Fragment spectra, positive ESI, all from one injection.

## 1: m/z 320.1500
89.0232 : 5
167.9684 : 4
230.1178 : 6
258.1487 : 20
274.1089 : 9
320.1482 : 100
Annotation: Ion formula probably C17H22NO5+. RT = 1.8 min.
Possible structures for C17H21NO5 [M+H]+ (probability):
- CCOC(=O)C1=C(C)NC(C)=C(C(=O)OCC)C1c1ccco1, p=37%
- something else, p=63%
Annotated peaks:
- m/z 320.1482 C17H22NO5+ (precursor)
- m/z 274.1089 C15H16NO4+ loss of C2H6O
- m/z 258.1487 C16H20NO2+ loss of CH2O3
- m/z 230.1178 C14H16NO2+ loss of C3H6O3
- m/z 89.0232 C3H5O3+

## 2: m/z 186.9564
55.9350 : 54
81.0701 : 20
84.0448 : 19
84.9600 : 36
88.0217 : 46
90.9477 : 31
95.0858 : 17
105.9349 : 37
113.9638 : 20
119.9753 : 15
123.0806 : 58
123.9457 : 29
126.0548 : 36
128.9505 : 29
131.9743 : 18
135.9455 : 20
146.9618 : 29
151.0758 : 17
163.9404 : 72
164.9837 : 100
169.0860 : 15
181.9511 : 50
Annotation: Likely inorganic or metal-containing ion. RT = 1.7 min

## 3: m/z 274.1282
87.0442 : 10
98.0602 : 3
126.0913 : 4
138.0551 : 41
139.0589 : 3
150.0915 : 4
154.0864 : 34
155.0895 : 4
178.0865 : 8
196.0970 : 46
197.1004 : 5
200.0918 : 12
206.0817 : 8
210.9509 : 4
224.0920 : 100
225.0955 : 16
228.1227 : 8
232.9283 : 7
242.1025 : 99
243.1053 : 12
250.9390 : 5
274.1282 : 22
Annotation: Likely formula C12H19NO6 ([M+H]+, ion C12H20NO6+). Likely class: Carboxylic acids and derivatives. RT = 1.8 min.
Annotated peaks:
- m/z 274.1282 C12H20NO6+ (precursor)
- m/z 242.1025 C11H16NO5+ loss of CH4O
- m/z 228.1227 C11H18NO4+ loss of CH2O2
- m/z 224.0920 C11H14NO4+ loss of CH6O2
- m/z 206.0817 C11H12NO3+ loss of CH8O3
- m/z 200.0918 C9H14NO4+ loss of C3H6O2
- m/z 196.0970 C10H14NO3+ loss of C2H6O3
- m/z 178.0865 C10H12NO2+ loss of C2H8O4
- m/z 154.0864 C8H12NO2+
- m/z 150.0915 C9H12NO+
- m/z 138.0551 C7H8NO2+
- m/z 87.0442 C4H7O2+

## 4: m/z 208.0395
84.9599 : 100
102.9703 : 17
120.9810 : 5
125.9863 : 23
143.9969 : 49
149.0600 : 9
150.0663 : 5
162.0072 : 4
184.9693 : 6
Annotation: Probably not a sample metabolite as such: calcium adduct ion, CaC7H10N3O2+. RT = 1.8 min

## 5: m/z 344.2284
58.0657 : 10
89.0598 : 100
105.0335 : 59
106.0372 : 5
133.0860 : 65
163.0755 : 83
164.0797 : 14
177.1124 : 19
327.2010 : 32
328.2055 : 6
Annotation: [M+NH4]+ of C14H30O8, probably heptaethylene glycol, OCCOCCOCCOCCOCCOCCOCCO. Likely class: Organooxygen compounds. RT = 1.8 min.
Possible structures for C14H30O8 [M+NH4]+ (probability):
- heptaethylene glycol, OCCOCCOCCOCCOCCOCCOCCO, p=89%
- something else, p=11%
Annotated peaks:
- m/z 327.2010 C14H31O8+ loss of NH3
- m/z 177.1124 C8H17O4+
- m/z 163.0755 C10H11O2+
- m/z 133.0860 C6H13O3+
- m/z 105.0335 C7H5O+
- m/z 89.0598 C4H9O2+

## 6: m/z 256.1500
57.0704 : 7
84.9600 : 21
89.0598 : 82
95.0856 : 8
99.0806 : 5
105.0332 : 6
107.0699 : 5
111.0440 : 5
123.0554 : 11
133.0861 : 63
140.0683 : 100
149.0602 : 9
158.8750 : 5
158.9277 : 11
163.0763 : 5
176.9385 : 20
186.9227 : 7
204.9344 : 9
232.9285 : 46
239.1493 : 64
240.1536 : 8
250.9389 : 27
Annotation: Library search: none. No formula scored well. By mass alone: 107.0699 C4H11O3+, 89.0598 C4H9O2+, 57.0704 C4H9+. Commonly read as 89.0598 (polyethylene glycol unit), though other structures fit. RT = 1.8 min

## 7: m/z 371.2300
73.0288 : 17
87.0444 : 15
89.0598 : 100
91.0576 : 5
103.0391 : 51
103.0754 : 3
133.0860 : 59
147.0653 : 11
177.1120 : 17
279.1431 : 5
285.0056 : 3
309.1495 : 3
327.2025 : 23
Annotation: [M+H]+ of C16H34O9; best candidate, uncertain: Octaethylene glycol, OCCOCCOCCOCCOCCOCCOCCOCCO. RT = 1.8 min.
Possible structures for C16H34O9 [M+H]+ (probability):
- Octaethylene glycol, OCCOCCOCCOCCOCCOCCOCCOCCO, p=63%
- something else, p=37%
Annotated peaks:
- m/z 327.2025 C14H31O8+ loss of C2H4O
- m/z 177.1120 C8H17O4+
- m/z 147.0653 C6H11O4+
- m/z 133.0860 C6H13O3+
- m/z 103.0391 C4H7O3+
- m/z 89.0598 C4H9O2+
- m/z 87.0444 C4H7O2+
- m/z 73.0288 C3H5O2+

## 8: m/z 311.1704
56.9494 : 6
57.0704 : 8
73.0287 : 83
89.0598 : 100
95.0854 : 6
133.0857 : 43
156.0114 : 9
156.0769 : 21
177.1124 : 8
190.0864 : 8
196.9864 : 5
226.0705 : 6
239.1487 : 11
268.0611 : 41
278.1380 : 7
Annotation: Tentatively O=COCCOCCOCCOCCOCCOCCO or a related isomer (C13H26O8, [M+H]+). Likely class: Carboxylic acids and derivatives. RT = 1.7 min.
Possible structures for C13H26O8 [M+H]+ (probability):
- O=COCCOCCOCCOCCOCCOCCO, p=40%
- O=C(O)CCOCCOCCOCCOCCOCCO, p=3%
- something else, p=57%
Annotated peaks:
- m/z 239.1487 C10H23O6+ loss of C3H4O2
- m/z 177.1124 C8H17O4+
- m/z 133.0857 C6H13O3+
- m/z 95.0854 C7H11+
- m/z 89.0598 C4H9O2+
- m/z 73.0287 C3H5O2+
- m/z 57.0704 C4H9+

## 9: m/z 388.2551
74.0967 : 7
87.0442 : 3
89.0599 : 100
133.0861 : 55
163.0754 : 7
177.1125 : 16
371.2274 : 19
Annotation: [M+NH4]+ of C16H34O9, probably Octaethylene glycol, OCCOCCOCCOCCOCCOCCOCCOCCO. RT = 1.8 min.
Possible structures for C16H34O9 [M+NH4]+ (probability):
- Octaethylene glycol, OCCOCCOCCOCCOCCOCCOCCOCCO, p=90%
- something else, p=10%
Annotated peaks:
- m/z 371.2274 C16H35O9+ loss of NH3
- m/z 177.1125 C8H17O4+
- m/z 163.0754 C10H11O2+
- m/z 133.0861 C6H13O3+
- m/z 89.0599 C4H9O2+

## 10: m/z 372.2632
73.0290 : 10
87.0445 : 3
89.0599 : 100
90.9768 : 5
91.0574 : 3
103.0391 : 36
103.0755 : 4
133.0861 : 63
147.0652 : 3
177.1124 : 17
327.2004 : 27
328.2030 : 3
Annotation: Likely formula C16H34O8 ([M+NH4]+, ion C16H38NO8+). RT = 1.7 min.
Annotated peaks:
- m/z 327.2004 C14H31O8+ loss of C2H7N
- m/z 177.1124 C8H17O4+
- m/z 133.0861 C6H13O3+
- m/z 103.0391 C4H7O3+
- m/z 89.0599 C4H9O2+
- m/z 73.0290 C3H5O2+

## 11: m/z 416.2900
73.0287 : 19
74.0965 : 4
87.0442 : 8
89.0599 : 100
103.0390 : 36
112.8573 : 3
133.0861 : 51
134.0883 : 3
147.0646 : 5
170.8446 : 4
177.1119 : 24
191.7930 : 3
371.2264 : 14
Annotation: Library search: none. No formula scored well. By mass alone: 103.0390 C4H7O3+, 89.0599 C4H9O2+, 87.0442 C4H7O2+, 73.0287 C3H5O2+. Commonly read as 89.0599 (polyethylene glycol unit), though other structures fit. RT = 1.8 min

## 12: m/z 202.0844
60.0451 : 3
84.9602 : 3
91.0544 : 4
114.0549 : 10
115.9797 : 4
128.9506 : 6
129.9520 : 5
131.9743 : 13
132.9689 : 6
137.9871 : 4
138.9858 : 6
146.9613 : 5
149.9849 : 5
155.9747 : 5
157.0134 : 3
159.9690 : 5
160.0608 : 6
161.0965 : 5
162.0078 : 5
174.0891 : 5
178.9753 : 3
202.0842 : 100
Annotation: Ion formula C10H13NNaO2+; adduct and structure open. Another ion of the same compound would help confirm this. RT = 1.7 min

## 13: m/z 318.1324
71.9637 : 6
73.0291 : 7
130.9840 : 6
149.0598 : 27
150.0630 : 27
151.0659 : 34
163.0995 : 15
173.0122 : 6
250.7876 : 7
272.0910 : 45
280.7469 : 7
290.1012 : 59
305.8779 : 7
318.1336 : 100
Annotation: Likely formula C17H19NO5 ([M+H]+, ion C17H20NO5+). A better scan would help confirm this. RT = 1.7 min.
Annotated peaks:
- m/z 318.1336 C17H20NO5+ (precursor)
- m/z 290.1012 C15H16NO5+ loss of C2H4
- m/z 272.0910 C15H14NO4+ loss of C2H6O
- m/z 163.0995 C10H13NO+•
- m/z 149.0598 C9H9O2+
- m/z 130.9840 C3HNO5+•
- m/z 73.0291 C3H5O2+

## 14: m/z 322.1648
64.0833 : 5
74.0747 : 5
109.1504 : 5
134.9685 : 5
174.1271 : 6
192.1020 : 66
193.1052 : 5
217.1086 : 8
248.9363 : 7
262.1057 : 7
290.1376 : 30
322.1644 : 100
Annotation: Ion formula probably C17H24NO5+. RT = 1.7 min.
Annotated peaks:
- m/z 322.1644 C17H24NO5+ (precursor)
- m/z 290.1376 C16H20NO4+ loss of CH4O
- m/z 217.1086 C10H17O5+
- m/z 192.1020 C11H14NO2+
- m/z 174.1271 C12H16N+

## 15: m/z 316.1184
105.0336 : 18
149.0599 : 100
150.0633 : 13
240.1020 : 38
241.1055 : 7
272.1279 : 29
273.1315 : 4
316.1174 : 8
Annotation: Likely formula C17H17NO5 ([M+H]+, ion C17H18NO5+). RT = 1.7 min.
Annotated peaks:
- m/z 316.1174 C17H18NO5+ (precursor)
- m/z 272.1279 C16H18NO3+ loss of CO2
- m/z 240.1020 C15H14NO2+ loss of C2H4O3
- m/z 149.0599 C9H9O2+
- m/z 105.0336 C7H5O+

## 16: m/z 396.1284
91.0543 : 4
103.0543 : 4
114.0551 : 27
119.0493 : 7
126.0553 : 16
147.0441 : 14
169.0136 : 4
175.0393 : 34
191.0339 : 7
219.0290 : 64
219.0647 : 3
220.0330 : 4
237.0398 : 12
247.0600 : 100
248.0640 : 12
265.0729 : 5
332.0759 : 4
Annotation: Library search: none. No formula scored well. By mass alone: 114.0551 C5H8NO2+. RT = 1.8 min

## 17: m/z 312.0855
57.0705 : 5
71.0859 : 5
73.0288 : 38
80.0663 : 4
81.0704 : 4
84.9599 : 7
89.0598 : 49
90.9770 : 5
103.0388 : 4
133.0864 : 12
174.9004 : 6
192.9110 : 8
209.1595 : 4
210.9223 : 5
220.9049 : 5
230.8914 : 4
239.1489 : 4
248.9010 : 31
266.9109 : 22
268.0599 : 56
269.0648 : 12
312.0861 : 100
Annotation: Ion formula probably C12H19KNO6+. Another ion of the same compound would help confirm this. RT = 1.7 min.
Annotated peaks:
- m/z 312.0861 C12H19KNO6+ (precursor)
- m/z 268.0599 C10H15KNO5+ loss of C2H4O
- m/z 133.0864 C6H13O3+
- m/z 103.0388 C4H7O3+
- m/z 89.0598 C4H9O2+
- m/z 81.0704 C6H9+
- m/z 73.0288 C3H5O2+
- m/z 71.0859 C5H11+
- m/z 57.0705 C4H9+

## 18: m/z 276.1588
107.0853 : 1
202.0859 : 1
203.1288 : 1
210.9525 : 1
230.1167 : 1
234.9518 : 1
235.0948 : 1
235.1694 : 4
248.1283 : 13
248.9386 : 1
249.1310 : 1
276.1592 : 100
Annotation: Ion formula probably C16H22NO3+. RT = 1.7 min.
Annotated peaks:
- m/z 276.1592 C16H22NO3+ (precursor)
- m/z 248.1283 C14H18NO3+ loss of C2H4
- m/z 230.1167 C14H16NO2+ loss of C2H6O
- m/z 202.0859 C12H12NO2+ loss of C4H10O
- m/z 107.0853 C8H11+

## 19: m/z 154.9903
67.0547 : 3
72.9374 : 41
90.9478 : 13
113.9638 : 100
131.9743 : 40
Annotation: Likely inorganic or metal-containing ion. RT = 1.7 min

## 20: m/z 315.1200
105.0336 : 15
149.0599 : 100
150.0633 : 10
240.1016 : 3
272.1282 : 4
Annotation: Ion formula probably C16H20NaO5+. Another ion of the same compound would help confirm this. RT = 1.8 min.
Annotated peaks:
- m/z 149.0599 C9H9O2+
- m/z 105.0336 C7H5O+

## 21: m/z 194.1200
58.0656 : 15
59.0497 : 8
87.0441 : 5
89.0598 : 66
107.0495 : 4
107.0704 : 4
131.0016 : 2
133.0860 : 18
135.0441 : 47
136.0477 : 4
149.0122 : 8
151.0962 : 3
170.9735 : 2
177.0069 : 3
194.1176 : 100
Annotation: Likely formula C11H15NO2 ([M+H]+, ion C11H16NO2+). RT = 1.7 min.
Annotated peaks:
- m/z 194.1176 C11H16NO2+ (precursor)
- m/z 135.0441 C8H7O2+ loss of C3H9N
- m/z 107.0495 C7H7O+ loss of C4H9NO
- m/z 87.0441 C4H7O2+
- m/z 59.0497 C3H7O+
- m/z 58.0656 C3H8N+

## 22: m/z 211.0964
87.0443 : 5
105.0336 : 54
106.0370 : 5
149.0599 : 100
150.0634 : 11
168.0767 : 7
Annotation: Tentatively 2-(2-Hydroxyethoxy)ethyl benzoate, O=C(OCCOCCO)c1ccccc1 or a related isomer (C11H14O4, [M+H]+). RT = 1.7 min.
Possible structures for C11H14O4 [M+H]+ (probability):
- 2-(2-Hydroxyethoxy)ethyl benzoate, O=C(OCCOCCO)c1ccccc1, p=44%
- something else, p=56%
Annotated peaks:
- m/z 149.0599 C9H9O2+ loss of C2H6O2
- m/z 105.0336 C7H5O+
- m/z 87.0443 C4H7O2+

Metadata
Source: Homo sapiens
Mass spectrometer: Q Exactive
Study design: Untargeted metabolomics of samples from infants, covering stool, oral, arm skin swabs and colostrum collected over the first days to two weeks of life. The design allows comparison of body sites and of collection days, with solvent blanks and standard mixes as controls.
Run type: standard
Extract: ethanol-water (9:1)
Method: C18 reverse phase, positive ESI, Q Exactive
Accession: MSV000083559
